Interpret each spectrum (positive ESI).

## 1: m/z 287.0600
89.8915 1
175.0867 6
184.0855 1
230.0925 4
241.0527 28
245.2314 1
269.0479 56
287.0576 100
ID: Ion formula probably C15H12ClN2O2+. Observed at 8.1 min.
Assigned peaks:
  287.0576: C15H12ClN2O2+ (precursor)
  269.0479: C15H10ClN2O+
  241.0527: C14H10ClN2+

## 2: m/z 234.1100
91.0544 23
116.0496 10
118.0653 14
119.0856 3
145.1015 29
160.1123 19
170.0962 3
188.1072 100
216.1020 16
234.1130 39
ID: Ion C13H16NO3+, likely [M+H]+ of C13H15NO3; structure open. Observed at 8.5 min.
Assigned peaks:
  234.1130: C13H16NO3+ (precursor)
  216.1020: C13H14NO2+
  188.1072: C12H14NO+
  160.1123: C11H14N+
  145.1015: C11H13+
  118.0653: C8H8N+
  116.0496: C8H6N+
  91.0544: C7H7+

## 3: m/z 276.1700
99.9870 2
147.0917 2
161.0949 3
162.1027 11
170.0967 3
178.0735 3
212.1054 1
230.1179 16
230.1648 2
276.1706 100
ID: Candidate ion formulas, none certain: C15H22N3O2+ (78% of fragment height). The first would be C15H21N3O2 as [M+H]+. Assuming C15H22N3O2+: main product ions: 230.1648 C14H20N3+, 230.1179 C14H16NO2+, 170.0967 C12H12N+, 162.1027 C9H12N3+, 147.0917 C9H11N2+. Precursor loses CH2O2 to 230.1648. Observed at 8.5 min.

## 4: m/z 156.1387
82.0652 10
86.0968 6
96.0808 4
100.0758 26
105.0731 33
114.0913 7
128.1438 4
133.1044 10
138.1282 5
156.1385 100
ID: Ion C9H18NO+, likely [M+H]+ of C9H17NO; structure open. Observed at 8.9 min.
Assigned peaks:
  156.1385: C9H18NO+ (precursor)
  138.1282: C9H16N+
  128.1438: C8H18N+
  114.0913: C6H12NO+
  100.0758: C5H10NO+
  96.0808: C6H10N+
  86.0968: C5H12N+
  82.0652: C5H8N+

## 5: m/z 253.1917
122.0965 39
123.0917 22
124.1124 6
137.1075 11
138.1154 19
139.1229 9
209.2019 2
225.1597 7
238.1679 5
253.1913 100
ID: Ion C14H25N2O2+, likely [M+H]+ of C14H24N2O2; structure open. Likely class: Carboxylic acids and derivatives. Observed at 9.2 min.
Assigned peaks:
  253.1913: C14H25N2O2+ (precursor)
  238.1679: C13H22N2O2+•
  225.1597: C12H21N2O2+
  209.2019: C13H25N2+
  139.1229: C8H15N2+
  137.1075: C8H13N2+
  124.1124: C8H14N+
  123.0917: C7H11N2+
  122.0965: C8H12N+

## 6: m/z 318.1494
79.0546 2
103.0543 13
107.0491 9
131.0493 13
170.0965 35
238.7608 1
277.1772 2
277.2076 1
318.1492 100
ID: Ion C21H20NO2+, likely [M]+ of C21H20NO2; structure open. Likely class: Phenylpropanoic acids. Observed at 10.1 min.
Assigned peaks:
  318.1492: C21H20NO2+ (precursor)
  170.0965: C12H12N+
  131.0493: C9H7O+
  107.0491: C7H7O+
  103.0543: C8H7+
  79.0546: C6H7+
Possible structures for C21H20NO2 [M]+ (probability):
  O=C(O)C(Cc1ccccc1)[n+]1ccc(Cc2ccccc2)cc1 (in silico) 15%
  O=C(O)C(Cc1ccccc1)[n+]1cccc(Cc2ccccc2)c1 (in silico) 5%
  something else 80%

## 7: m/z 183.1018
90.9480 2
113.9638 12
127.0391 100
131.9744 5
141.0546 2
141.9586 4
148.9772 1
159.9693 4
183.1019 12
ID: Ion C10H15O3+, likely [M+H]+ of C10H14O3; structure open. This scan alone may not settle the call. Observed at 10.8 min.
Assigned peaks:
  183.1019: C10H15O3+ (precursor)
  127.0391: C6H7O3+

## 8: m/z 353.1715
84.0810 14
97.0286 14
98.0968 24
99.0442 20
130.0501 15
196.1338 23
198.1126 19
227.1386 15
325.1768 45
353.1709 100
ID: Candidate ion formulas, none certain: C17H25N2O6+ (94% of fragment height). The first would be C17H24N2O6 as [M+H]+. Assuming C17H25N2O6+: main product ions: 325.1768 C16H25N2O5+, 227.1386 C11H19N2O3+, 198.1126 C10H16NO3+, 196.1338 C11H18NO2+, 130.0501 C5H8NO3+, 99.0442 C5H7O2+, 98.0968 C6H12N+, 97.0286 C5H5O2+, 84.0810 C5H10N+. Precursor loses CO to 325.1768. Observed at 11.0 min.

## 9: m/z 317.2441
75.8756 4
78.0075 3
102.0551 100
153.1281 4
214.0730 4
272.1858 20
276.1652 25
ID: Candidate ion formulas, none certain: C16H33N2O4+ (61% of fragment height). Precursor loses C2H7N to 272.1858. Fragments with one fitting formula: 102.0551 C4H8NO2+. Observed at 11.2 min.

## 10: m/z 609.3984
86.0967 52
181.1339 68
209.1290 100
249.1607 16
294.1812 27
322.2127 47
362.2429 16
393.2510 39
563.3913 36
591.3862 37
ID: Ion formula probably C30H53N6O7+. Observed at 12.1 min.
Assigned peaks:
  591.3862: C30H51N6O6+
  563.3913: C29H51N6O5+
  393.2510: C20H33N4O4+
  322.2127: C17H28N3O3+
  294.1812: C15H24N3O3+
  249.1607: C14H21N2O2+
  209.1290: C11H17N2O2+
  181.1339: C10H17N2O+
  86.0967: C5H12N+

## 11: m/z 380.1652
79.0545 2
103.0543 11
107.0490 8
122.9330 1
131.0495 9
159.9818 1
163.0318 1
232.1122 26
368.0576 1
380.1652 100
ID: Ion C26H22NO2+, likely [M]+ of C26H22NO2; structure open. Observed at 12.6 min.
Assigned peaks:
  380.1652: C26H22NO2+ (precursor)
  232.1122: C17H14N+
  131.0495: C9H7O+
  107.0490: C7H7O+
  103.0543: C8H7+
  79.0545: C6H7+
Possible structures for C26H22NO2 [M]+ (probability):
  O=C(O)C(Cc1ccccc1)[n+]1cc(-c2ccccc2)cc(-c2ccccc2)c1 (in silico) 7%
  O=C(O)C(Cc1ccccc1)[n+]1c(-c2ccccc2)cccc1-c1ccccc1 (in silico) 5%
  something else 88%

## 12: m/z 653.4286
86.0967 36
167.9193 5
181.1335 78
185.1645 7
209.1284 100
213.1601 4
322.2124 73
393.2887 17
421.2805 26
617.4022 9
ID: Candidate ion formulas, none certain: C35H62N2O7P+ (87% of fragment height). Fragments with one fitting formula: 86.0967 C5H12N+. Commonly read as 86.0967 (leucine or isoleucine immonium), though other structures fit. Observed at 13.2 min.

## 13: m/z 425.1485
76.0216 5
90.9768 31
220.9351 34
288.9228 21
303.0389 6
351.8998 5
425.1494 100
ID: Ion formula probably C21H26KN2O5+. Another ion of the same compound would help confirm this. Observed at 14.5 min.

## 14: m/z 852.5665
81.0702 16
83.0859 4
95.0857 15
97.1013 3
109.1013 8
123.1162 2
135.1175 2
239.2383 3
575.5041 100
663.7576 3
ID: A weak lead: PI 34:2, C43H79O13P, [M+NH4]+. This scan alone may not settle the call. Observed at 16.9 min.
Assigned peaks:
  575.5041: C37H67O4+
  109.1013: C8H13+
  95.0857: C7H11+
  81.0702: C6H9+

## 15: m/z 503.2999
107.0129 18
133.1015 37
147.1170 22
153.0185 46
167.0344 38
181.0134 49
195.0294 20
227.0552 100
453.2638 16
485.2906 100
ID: [M+H]+ of C29H42O7; best candidate, uncertain: C=C1CCC2C(C)(CCC=C(C)C)C(O)CCC2(C)C1Cc1c(OC)oc(CO)c(C(=O)OC)c1=O. Observed at 17.2 min.
Assigned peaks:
  485.2906: C29H41O6+
  453.2638: C28H37O5+
  227.0552: C10H11O6+
  195.0294: C9H7O5+
  181.0134: C8H5O5+
  167.0344: C8H7O4+
  153.0185: C7H5O4+
  147.1170: C11H15+
  133.1015: C10H13+
Possible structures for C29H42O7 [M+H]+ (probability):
  C=C1CCC2C(C)(CCC=C(C)C)C(O)CCC2(C)C1Cc1c(OC)oc(CO)c(C(=O)OC)c1=O 69%
  something else 31%

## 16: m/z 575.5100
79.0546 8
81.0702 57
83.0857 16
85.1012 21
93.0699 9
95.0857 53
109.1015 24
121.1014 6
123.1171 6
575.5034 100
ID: Candidate ion formulas, none certain: C31H67N4O5+ (90% of fragment height). Fragments with one fitting formula: 123.1171 C9H15+, 121.1014 C9H13+, 109.1015 C8H13+, 95.0857 C7H11+, 93.0699 C7H9+, 85.1012 C6H13+, 83.0857 C6H11+, 81.0702 C6H9+, 79.0546 C6H7+. Observed at 17.3 min.

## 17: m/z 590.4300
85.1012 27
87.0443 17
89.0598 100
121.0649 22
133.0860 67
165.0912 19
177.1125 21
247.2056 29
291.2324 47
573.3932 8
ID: Tentatively CCCCCCCCCc1ccc(OCCOCCOCCOCCOCCOCCOCCOCCO)cc1 or a related isomer (C31H56O9, [M+NH4]+). Likely class: Phenol ethers. Observed at 17.4 min.
Assigned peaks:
  291.2324: C19H31O2+
  247.2056: C17H27O+
  165.0912: C10H13O2+
  121.0649: C8H9O+
  87.0443: C4H7O2+
  85.1012: C6H13+
Possible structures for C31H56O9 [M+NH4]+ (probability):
  CCCCCCCCCc1ccc(OCCOCCOCCOCCOCCOCCOCCOCCO)cc1 30%
  CCCCCCC(C)(C)c1ccc(OCCOCCOCCOCCOCCOCCOCCOCCO)cc1 20%
  something else 50%

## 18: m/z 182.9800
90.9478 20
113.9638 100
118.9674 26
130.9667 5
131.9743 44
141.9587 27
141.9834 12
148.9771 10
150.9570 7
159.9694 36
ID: Reads as inorganic or metal-containing ion. Observed at 17.6 min.

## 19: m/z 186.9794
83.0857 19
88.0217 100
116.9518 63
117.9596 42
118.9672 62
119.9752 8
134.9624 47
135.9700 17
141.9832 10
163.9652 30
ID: Reads as inorganic or metal-containing ion. Observed at 17.9 min.

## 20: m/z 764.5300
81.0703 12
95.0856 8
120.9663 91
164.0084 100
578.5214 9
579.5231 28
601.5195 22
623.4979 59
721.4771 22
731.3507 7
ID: Fragments with one fitting formula: 95.0856 C7H11+, 81.0703 C6H9+. Observed at 18.0 min.

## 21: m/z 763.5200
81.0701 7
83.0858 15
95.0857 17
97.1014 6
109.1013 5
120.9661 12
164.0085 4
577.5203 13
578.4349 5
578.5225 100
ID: Fragments with one fitting formula: 97.1014 C7H13+, 95.0857 C7H11+, 83.0858 C6H11+, 81.0701 C6H9+. Observed at 18.3 min.

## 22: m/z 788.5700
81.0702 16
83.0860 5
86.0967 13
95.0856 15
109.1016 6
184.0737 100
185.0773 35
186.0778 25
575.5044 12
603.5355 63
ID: Fragments with one fitting formula: 109.1016 C8H13+, 95.0856 C7H11+, 86.0967 C5H12N+, 81.0702 C6H9+. Observed at 18.6 min.

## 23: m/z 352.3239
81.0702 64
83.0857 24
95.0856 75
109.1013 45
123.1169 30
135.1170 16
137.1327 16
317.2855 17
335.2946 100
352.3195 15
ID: A weak lead: FA 22:3, C22H38O2, [M+NH4]+. Observed at 18.6 min.
Assigned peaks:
  352.3195: C22H42NO2+ (precursor)
  335.2946: C22H39O2+
  317.2855: C22H37O+
  137.1327: C10H17+
  135.1170: C10H15+
  123.1169: C9H15+
  109.1013: C8H13+
  95.0856: C7H11+
  83.0857: C6H11+
  81.0702: C6H9+

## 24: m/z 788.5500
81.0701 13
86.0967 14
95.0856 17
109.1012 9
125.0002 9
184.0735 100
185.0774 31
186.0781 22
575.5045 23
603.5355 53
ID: Likely the lipid PS 36:2 (C42H78NO10P, [M+H]+). Observed at 18.8 min.
Assigned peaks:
  603.5355: C39H71O4+
  575.5045: C37H67O4+
  184.0735: C5H15NO4P+
  125.0002: C2H6O4P+
  109.1012: C8H13+
  95.0856: C7H11+
  86.0967: C5H12N+
  81.0701: C6H9+

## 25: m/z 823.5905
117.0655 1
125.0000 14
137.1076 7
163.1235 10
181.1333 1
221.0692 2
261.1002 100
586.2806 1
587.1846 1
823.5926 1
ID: Ion formula probably C44H85N2NaO8P+. Another ion of the same compound would help confirm this. Observed at 18.9 min.
Assigned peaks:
  823.5926: C44H85N2NaO8P+ (precursor)
  163.1235: C10H15N2+
  137.1076: C8H13N2+

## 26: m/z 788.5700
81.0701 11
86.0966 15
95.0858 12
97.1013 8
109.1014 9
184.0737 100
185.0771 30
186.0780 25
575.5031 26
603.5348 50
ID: Fragments with one fitting formula: 109.1014 C8H13+, 97.1013 C7H13+, 95.0858 C7H11+, 86.0966 C5H12N+, 81.0701 C6H9+. Observed at 18.9 min.

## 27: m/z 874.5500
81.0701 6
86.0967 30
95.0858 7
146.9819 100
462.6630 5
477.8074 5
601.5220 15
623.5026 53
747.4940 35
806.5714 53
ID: Fragments with one fitting formula: 95.0858 C7H11+, 86.0967 C5H12N+, 81.0701 C6H9+. Commonly read as 86.0967 (leucine or isoleucine immonium), though other structures fit. Observed at 19.2 min.

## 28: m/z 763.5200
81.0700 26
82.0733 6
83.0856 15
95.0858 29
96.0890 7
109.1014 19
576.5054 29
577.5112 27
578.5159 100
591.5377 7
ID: Fragments with one fitting formula: 109.1014 C8H13+, 95.0858 C7H11+, 83.0856 C6H11+, 81.0700 C6H9+. Observed at 19.5 min.

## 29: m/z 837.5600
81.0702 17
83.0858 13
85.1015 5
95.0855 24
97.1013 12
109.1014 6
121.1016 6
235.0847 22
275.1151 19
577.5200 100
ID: Fragments with one fitting formula: 121.1016 C9H13+, 109.1014 C8H13+, 97.1013 C7H13+, 95.0855 C7H11+, 85.1015 C6H13+, 83.0858 C6H11+, 81.0702 C6H9+. Observed at 19.5 min.

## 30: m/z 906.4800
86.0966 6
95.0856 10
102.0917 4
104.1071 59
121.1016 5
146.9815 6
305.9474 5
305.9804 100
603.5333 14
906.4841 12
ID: Fragments with one fitting formula: 121.1016 C9H13+, 104.1071 C5H14NO+, 95.0856 C7H11+, 86.0966 C5H12N+. Commonly read as 104.1071 (choline), though other structures fit. Observed at 19.5 min.

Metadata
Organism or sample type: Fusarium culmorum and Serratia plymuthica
MS platform: Q-Exactive
Preparation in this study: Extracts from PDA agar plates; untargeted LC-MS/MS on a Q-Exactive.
Sample: medium: PDA agar; treatment: co-culture interaction zone
Study: Fusarium - Serratia Interaction
